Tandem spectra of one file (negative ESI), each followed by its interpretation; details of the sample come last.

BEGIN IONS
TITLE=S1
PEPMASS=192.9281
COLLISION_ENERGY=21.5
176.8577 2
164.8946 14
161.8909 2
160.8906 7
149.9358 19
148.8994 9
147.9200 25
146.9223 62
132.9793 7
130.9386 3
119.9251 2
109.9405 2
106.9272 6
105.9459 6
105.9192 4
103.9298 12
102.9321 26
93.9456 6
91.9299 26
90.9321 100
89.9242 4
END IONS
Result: Reads as inorganic or metal-containing ion. Retention time: 19.8 min.

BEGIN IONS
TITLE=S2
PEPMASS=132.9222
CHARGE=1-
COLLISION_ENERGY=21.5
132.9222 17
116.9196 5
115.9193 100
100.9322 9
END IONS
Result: Reads as inorganic or metal-containing ion. This scan alone may not settle the call. Retention time: 19.8 min.

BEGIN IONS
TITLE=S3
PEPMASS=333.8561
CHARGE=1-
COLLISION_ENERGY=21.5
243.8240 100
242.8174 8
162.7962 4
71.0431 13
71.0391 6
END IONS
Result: Reads as inorganic or metal-containing ion. This scan alone may not settle the call. Retention time: 19.7 min.

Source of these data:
Source: Solanum lycopersicum
Mass spectrometer: Thermo Q Exactive Plus Orbitrap
Preparation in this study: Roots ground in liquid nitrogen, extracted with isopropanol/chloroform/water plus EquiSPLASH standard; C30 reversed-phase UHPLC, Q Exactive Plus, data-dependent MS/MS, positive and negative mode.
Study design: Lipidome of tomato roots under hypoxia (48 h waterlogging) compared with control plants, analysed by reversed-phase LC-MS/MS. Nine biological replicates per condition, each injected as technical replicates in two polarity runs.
Strain: Moneymaker
Method: C30 reversed phase, negative mode
Extract: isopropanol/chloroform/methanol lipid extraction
Treatment: hypoxia (48 h waterlogging)
Material: roots
Dataset: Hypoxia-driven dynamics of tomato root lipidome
